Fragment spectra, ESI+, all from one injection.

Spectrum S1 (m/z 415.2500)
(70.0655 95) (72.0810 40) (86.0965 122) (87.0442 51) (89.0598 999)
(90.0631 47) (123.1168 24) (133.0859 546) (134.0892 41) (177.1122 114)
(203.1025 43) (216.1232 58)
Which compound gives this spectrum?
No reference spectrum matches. Formula: undetermined. By mass alone: 89.0598 C4H9O2+, 87.0442 C4H7O2+, 86.0965 C5H12N+, 70.0655 C4H8N+. Commonly read as 89.0598 (polyethylene glycol unit), though other structures fit. Retention 132 s.

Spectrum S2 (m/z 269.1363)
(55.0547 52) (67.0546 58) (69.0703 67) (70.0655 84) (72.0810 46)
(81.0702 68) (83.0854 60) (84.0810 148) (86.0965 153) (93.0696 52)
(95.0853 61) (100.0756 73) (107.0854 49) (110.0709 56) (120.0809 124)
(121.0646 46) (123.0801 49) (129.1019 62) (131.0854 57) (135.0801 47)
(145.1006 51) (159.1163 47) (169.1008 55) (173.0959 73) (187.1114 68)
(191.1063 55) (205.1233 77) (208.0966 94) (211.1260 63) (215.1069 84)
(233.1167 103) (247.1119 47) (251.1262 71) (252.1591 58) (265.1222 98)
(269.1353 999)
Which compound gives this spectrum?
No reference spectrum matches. Formula: undetermined. Neutral losses: H2O to 251.1262. By mass alone: 169.1008 C13H13+, 159.1163 C12H15+, 145.1006 C11H13+, 131.0854 C10H11+, 120.0809 C8H10N+, 110.0709 C5H8N3+, 107.0854 C8H11+, 95.0853 C7H11+, 93.0696 C7H9+, 86.0965 C5H12N+, 84.0810 C5H10N+, 83.0854 C6H11+, 81.0702 C6H9+, 72.0810 C4H10N+, 70.0655 C4H8N+, 69.0703 C5H9+, 67.0546 C5H7+, 55.0547 C4H7+. Commonly read as 120.0809 (phenylalanine immonium), 110.0709 (histidine immonium), 86.0965 (leucine or isoleucine immonium), though other structures fit. Retention 131 s.

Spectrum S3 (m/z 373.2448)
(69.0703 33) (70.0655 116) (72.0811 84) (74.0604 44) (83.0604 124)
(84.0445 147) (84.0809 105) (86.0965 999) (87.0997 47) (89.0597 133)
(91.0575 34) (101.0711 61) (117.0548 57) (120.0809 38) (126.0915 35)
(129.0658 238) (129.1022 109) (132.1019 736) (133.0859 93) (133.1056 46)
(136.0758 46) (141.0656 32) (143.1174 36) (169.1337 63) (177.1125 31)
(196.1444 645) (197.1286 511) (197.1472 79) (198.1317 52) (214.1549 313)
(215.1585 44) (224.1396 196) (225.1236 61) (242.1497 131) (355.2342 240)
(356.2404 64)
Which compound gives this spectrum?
Tentatively Gln-Leu-Ile, CCC(C)C(NC(=O)C(CC(C)C)NC(=O)C(N)CCC(N)=O)C(=O)O or a related isomer (C17H32N4O5, [M+H]+). Estimated probability 0.52. Retention 129 s.
Ranked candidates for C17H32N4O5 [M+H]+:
  Gln-Ile-Leu, CCC(C)C(NC(=O)C(N)CCC(N)=O)C(=O)NC(CC(C)C)C(=O)O, p=0.08
  Gln-Leu-Ile, CCC(C)C(NC(=O)C(CC(C)C)NC(=O)C(N)CCC(N)=O)C(=O)O, p=0.05
  Gln-Leu-Leu, CC(C)CC(NC(=O)C(CC(C)C)NC(=O)C(N)CCC(N)=O)C(=O)O, p=0.05
  something else, p=0.82
Annotated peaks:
  70.0655 = C4H8N+
  72.0811 = C4H10N+
  74.0604 = C3H8NO+
  83.0604 = C4H7N2+
  84.0445 = C4H6NO+
  84.0809 = C5H10N+
  86.0965 = C5H12N+
  101.0711 = C4H9N2O+
  117.0548 = C5H9O3+
  129.0658 = C5H9N2O2+
  129.1022 = C6H13N2O+
  132.1019 = C6H14NO2+
  136.0758 = C8H10NO+
  169.1337 = C9H17N2O+
  196.1444 = C10H18N3O+
  197.1286 = C10H17N2O2+
  214.1549 = C10H20N3O2+
  224.1396 = C11H18N3O2+
  225.1236 = C11H17N2O3+
  242.1497 = C11H20N3O3+
  355.2342 = C17H31N4O4+ (loss of H2O)

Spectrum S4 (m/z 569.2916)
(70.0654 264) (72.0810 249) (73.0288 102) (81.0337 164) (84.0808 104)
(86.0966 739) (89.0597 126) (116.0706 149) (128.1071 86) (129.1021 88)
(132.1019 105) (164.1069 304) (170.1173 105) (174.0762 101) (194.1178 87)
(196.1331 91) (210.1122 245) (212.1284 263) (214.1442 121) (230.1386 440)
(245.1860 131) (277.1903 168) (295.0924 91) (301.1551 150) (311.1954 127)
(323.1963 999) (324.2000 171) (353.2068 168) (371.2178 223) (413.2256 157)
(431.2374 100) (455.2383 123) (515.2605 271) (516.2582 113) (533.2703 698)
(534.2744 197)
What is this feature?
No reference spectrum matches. Formula: undetermined. Neutral losses: 2 H2O to 533.2703, 3 H2O to 515.2605, C12H20O10 to 245.1860. By mass alone: 116.0706 C5H10NO2+, 89.0597 C4H9O2+, 86.0966 C5H12N+, 84.0808 C5H10N+, 81.0337 C5H5O+, 73.0288 C3H5O2+, 72.0810 C4H10N+, 70.0654 C4H8N+. Commonly read as 86.0966 (leucine or isoleucine immonium), 70.0654 (proline immonium), though other structures fit. Retention 130 s.

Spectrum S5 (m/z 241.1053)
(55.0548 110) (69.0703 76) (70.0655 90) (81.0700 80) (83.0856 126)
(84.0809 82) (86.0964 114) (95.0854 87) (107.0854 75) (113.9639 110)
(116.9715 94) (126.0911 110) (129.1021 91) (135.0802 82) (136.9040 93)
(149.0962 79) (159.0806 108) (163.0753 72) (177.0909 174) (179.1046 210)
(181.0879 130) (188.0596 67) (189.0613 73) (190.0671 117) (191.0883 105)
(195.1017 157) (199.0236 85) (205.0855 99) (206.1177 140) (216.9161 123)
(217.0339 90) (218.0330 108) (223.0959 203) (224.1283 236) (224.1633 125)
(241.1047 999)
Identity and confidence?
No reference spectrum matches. Formula: undetermined. Neutral losses: H2O to 223.0959. By mass alone: 107.0854 C8H11+, 95.0854 C7H11+, 86.0964 C5H12N+, 84.0809 C5H10N+, 83.0856 C6H11+, 81.0700 C6H9+, 70.0655 C4H8N+, 69.0703 C5H9+, 55.0548 C4H7+. Commonly read as 86.0964 (leucine or isoleucine immonium), 84.0809 (lysine or pipecolate immonium), 70.0655 (proline immonium), though other structures fit. Retention 130 s.

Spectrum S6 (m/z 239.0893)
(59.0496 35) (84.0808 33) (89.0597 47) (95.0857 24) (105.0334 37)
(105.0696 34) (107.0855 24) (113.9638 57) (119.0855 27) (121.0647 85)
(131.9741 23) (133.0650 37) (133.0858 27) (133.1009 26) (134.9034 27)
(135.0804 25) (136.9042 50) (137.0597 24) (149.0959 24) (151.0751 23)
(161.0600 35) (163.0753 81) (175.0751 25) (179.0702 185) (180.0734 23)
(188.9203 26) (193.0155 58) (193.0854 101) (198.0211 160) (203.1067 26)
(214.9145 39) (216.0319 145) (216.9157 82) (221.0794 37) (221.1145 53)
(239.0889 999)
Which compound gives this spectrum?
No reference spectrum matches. Formula: undetermined. Neutral losses: H2O to 221.0794. By mass alone: 133.1009 C10H13+, 107.0855 C8H11+, 105.0696 C8H9+, 95.0857 C7H11+, 89.0597 C4H9O2+, 84.0808 C5H10N+, 59.0496 C3H7O+. Commonly read as 89.0597 (polyethylene glycol unit), 84.0808 (lysine or pipecolate immonium), though other structures fit. Retention 133 s.

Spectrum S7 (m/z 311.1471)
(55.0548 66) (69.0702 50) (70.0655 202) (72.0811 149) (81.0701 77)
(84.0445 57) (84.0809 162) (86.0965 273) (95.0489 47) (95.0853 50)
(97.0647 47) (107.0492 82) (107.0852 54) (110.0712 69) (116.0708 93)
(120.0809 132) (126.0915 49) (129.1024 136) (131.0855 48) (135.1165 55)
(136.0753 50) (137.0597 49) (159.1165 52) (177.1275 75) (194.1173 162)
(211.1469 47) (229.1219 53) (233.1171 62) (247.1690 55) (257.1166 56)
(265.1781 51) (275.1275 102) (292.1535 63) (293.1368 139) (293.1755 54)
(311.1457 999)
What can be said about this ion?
Best ion formula, uncertain: C12H19N6O4+. The call may need more than this one scan. Estimated probability 0.69. Retention 129 s.
Ranked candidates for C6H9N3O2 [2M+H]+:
  histidine, NC(Cc1c[nH]cn1)C(=O)O, p=0.30
  something else, p=0.70
Annotated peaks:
  55.0548 = C4H7+
  69.0702 = C5H9+
  70.0655 = C4H8N+
  72.0811 = C4H10N+
  81.0701 = C6H9+
  84.0445 = C4H6NO+
  84.0809 = C5H10N+
  86.0965 = C5H12N+
  95.0489 = C6H7O+
  95.0853 = C7H11+
  97.0647 = C6H9O+
  107.0492 = C7H7O+
  107.0852 = C8H11+
  110.0712 = C5H8N3+
  116.0708 = C5H10NO2+
  120.0809 = C8H10N+
  126.0915 = C7H12NO+
  129.1024 = C6H13N2O+
  136.0753 = C8H10NO+
  137.0597 = C8H9O2+
  293.1368 = C12H17N6O3+ (loss of H2O)
  311.1457 = C12H19N6O4+ precursor

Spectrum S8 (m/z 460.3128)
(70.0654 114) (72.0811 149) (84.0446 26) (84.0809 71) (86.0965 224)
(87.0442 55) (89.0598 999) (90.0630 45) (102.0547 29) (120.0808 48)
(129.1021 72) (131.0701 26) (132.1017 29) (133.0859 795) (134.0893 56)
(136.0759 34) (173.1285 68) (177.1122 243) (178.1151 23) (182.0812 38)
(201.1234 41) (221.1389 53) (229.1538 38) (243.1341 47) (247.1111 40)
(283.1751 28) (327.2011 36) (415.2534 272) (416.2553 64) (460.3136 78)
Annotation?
Best ion formula, uncertain: C20H46NO10+. Class: Organooxygen compounds. Estimated probability 0.88. Retention 132 s.
Annotated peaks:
  87.0442 = C4H7O2+
  89.0598 = C4H9O2+
  133.0859 = C6H13O3+
  177.1122 = C8H17O4+
  221.1389 = C10H21O5+
  415.2534 = C18H39O10+ (loss of C2H7N)
  460.3136 = C20H46NO10+ precursor

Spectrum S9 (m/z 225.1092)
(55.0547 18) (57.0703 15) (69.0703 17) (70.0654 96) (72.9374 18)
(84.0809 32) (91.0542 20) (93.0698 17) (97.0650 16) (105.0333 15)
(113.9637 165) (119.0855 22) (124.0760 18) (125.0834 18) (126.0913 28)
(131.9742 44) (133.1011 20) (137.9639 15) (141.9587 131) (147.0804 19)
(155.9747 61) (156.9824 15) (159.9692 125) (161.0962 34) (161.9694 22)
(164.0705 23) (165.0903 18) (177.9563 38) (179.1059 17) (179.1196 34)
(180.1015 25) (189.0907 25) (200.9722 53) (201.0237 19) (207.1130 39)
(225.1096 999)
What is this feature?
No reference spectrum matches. Formula: undetermined. By mass alone: 97.0650 C6H9O+, 69.0703 C5H9+, 57.0703 C4H9+, 55.0547 C4H7+. Retention 129 s.

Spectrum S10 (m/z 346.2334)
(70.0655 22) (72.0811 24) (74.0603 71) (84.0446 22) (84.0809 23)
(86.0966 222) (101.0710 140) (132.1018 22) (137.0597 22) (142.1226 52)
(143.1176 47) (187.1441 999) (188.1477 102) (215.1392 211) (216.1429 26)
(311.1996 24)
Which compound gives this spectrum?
Tentatively Thr-Leu-Ile, CCC(C)C(NC(=O)C(CC(C)C)NC(=O)C(N)C(C)O)C(=O)O or a related isomer (C16H31N3O5, [M+H]+). Estimated probability 0.52. Retention 131 s.
Ranked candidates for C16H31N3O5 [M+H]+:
  Thr-Ile-Ile, CCC(C)C(NC(=O)C(NC(=O)C(N)C(C)O)C(C)CC)C(=O)O, p=0.13
  Thr-Ile-Leu, CCC(C)C(NC(=O)C(N)C(C)O)C(=O)NC(CC(C)C)C(=O)O, p=0.07
  Thr-Leu-Ile, CCC(C)C(NC(=O)C(CC(C)C)NC(=O)C(N)C(C)O)C(=O)O, p=0.05
  something else, p=0.75
Annotated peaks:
  74.0603 = C3H8NO+
  86.0966 = C5H12N+
  101.0710 = C4H9N2O+
  142.1226 = C8H16NO+
  143.1176 = C7H15N2O+
  187.1441 = C9H19N2O2+
  215.1392 = C10H19N2O3+

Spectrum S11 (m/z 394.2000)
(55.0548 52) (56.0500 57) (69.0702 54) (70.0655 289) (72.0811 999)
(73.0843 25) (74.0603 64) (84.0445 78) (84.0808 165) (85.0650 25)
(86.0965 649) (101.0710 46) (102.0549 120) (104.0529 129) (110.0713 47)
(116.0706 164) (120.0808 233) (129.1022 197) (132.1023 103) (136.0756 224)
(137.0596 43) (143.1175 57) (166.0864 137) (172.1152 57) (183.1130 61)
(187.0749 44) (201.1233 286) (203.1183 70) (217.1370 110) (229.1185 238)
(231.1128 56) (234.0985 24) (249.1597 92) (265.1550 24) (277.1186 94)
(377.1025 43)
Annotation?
Tentatively Glu-Val-Phe, CC(C)C(NC(=O)C(N)CCC(=O)O)C(=O)NC(Cc1ccccc1)C(=O)O or a related isomer (C19H27N3O6, [M+H]+). Estimated probability 0.52. Retention 132 s.
Annotated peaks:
  55.0548 = C4H7+
  56.0500 = C3H6N+
  69.0702 = C5H9+
  70.0655 = C4H8N+
  72.0811 = C4H10N+
  74.0603 = C3H8NO+
  84.0445 = C4H6NO+
  84.0808 = C5H10N+
  86.0965 = C5H12N+
  101.0710 = C4H9N2O+
  102.0549 = C4H8NO2+
  110.0713 = C5H8N3+
  116.0706 = C5H10NO2+
  120.0808 = C8H10N+
  129.1022 = C6H13N2O+
  132.1023 = C6H14NO2+
  136.0756 = C8H10NO+
  137.0596 = C8H9O2+
  143.1175 = C7H15N2O+
  166.0864 = C9H12NO2+
  183.1130 = C9H15N2O2+
  187.0749 = C12H11O2+
  201.1233 = C9H17N2O3+
  203.1183 = C12H15N2O+
  229.1185 = C10H17N2O4+
  231.1128 = C13H15N2O2+
  249.1597 = C14H21N2O2+
  277.1186 = C14H17N2O4+

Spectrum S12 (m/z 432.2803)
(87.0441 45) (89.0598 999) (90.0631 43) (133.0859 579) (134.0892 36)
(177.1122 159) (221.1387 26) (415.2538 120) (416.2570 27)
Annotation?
Likely Nonaethylene glycol, OCCOCCOCCOCCOCCOCCOCCOCCOCCO (C18H38O10, [M+NH4]+). Class: Organooxygen compounds. Estimated probability 0.88. Retention 131 s.
Ranked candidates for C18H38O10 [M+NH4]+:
  Nonaethylene glycol, OCCOCCOCCOCCOCCOCCOCCOCCOCCO, p=0.88
  something else, p=0.12
Annotated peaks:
  87.0441 = C4H7O2+
  89.0598 = C4H9O2+
  133.0859 = C6H13O3+
  177.1122 = C8H17O4+
  415.2538 = C18H39O10+ (loss of NH3)

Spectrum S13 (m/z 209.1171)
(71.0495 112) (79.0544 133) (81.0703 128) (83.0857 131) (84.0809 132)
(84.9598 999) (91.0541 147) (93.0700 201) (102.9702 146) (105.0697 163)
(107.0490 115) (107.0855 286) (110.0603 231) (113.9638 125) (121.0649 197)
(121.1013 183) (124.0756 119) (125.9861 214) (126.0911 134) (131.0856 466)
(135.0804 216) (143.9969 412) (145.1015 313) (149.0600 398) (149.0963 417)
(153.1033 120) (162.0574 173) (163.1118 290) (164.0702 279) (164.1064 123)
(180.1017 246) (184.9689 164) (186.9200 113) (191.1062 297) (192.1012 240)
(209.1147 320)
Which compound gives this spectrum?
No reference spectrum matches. Formula: undetermined. Neutral losses: H2O to 191.1062, CH2O2 to 163.1118, C2H4O2 to 149.0963, CH2O2 + H2O to 145.1015. By mass alone: 149.0963 C10H13O+, 145.1015 C11H13+, 131.0856 C10H11+, 121.1013 C9H13+, 107.0855 C8H11+, 105.0697 C8H9+, 93.0700 C7H9+, 91.0541 C7H7+, 84.0809 C5H10N+, 83.0857 C6H11+, 81.0703 C6H9+, 79.0544 C6H7+, 71.0495 C4H7O+. Retention 130 s.

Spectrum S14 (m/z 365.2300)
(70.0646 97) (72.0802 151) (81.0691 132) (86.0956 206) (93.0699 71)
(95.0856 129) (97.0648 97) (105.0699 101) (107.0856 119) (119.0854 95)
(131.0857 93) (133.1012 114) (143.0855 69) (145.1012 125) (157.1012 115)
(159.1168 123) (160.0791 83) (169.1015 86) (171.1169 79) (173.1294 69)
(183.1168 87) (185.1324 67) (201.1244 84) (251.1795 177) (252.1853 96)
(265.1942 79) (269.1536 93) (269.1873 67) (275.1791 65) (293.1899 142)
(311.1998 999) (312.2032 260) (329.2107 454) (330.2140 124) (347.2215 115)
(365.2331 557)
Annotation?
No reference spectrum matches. Formula: undetermined. Neutral losses: 3 H2O to 311.1998. By mass alone: 171.1169 C13H15+, 169.1015 C13H13+, 159.1168 C12H15+, 157.1012 C12H13+, 145.1012 C11H13+, 143.0855 C11H11+, 133.1012 C10H13+, 131.0857 C10H11+, 119.0854 C9H11+, 107.0856 C8H11+, 105.0699 C8H9+, 95.0856 C7H11+, 93.0699 C7H9+, 86.0956 C5H12N+, 81.0691 C6H9+, 72.0802 C4H10N+, 70.0646 C4H8N+. Commonly read as 86.0956 (leucine or isoleucine immonium), though other structures fit. Retention 131 s.

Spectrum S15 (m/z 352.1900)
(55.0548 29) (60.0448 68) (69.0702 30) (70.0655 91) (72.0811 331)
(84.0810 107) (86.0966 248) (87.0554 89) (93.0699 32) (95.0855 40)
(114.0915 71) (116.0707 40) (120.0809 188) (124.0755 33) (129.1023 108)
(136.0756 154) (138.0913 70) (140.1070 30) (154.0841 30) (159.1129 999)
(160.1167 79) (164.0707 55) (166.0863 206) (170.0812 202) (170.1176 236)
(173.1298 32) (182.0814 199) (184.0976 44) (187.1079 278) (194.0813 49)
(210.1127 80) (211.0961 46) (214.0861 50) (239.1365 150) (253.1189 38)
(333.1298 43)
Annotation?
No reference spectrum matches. Tentative formulas, best first: C14H30N3O5S+ (92% of fragment height). By mass alone: 120.0809 C8H10N+, 87.0554 C3H7N2O+, 86.0966 C5H12N+, 84.0810 C5H10N+, 72.0811 C4H10N+, 70.0655 C4H8N+, 60.0448 C2H6NO+. Commonly read as 120.0809 (phenylalanine immonium), 86.0966 (leucine or isoleucine immonium), though other structures fit. Retention 128 s.

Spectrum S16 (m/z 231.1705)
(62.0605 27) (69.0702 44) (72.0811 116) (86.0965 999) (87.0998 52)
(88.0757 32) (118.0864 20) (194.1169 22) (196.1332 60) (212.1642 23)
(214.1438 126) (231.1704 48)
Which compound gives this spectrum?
Tentatively H-Ile-Val-OH, CCC(C)C(N)C(=O)NC(C(=O)O)C(C)C or a related isomer (C11H22N2O3, [M+H]+). Class: Carboxylic acids and derivatives. Estimated probability 0.51. Retention 132 s.
Ranked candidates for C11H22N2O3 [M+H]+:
  H-Ile-Val-OH, CCC(C)C(N)C(=O)NC(C(=O)O)C(C)C, p=0.51
  Leucylvaline, CC(C)CC(N)C(=O)NC(C(=O)O)C(C)C, p=0.06
  something else, p=0.43
Annotated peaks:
  69.0702 = C5H9+
  72.0811 = C4H10N+
  86.0965 = C5H12N+
  196.1332 = C11H18NO2+ (loss of H2O + NH3)
  214.1438 = C11H20NO3+ (loss of NH3)
  231.1704 = C11H23N2O3+ precursor

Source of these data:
Organism or sample type: Rattus norvegicus
Instrument: Q Exactive
Preparation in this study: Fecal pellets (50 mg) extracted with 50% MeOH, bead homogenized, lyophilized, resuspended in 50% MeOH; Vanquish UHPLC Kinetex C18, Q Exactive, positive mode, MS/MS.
Material: feces
Title: ONR RatStudy
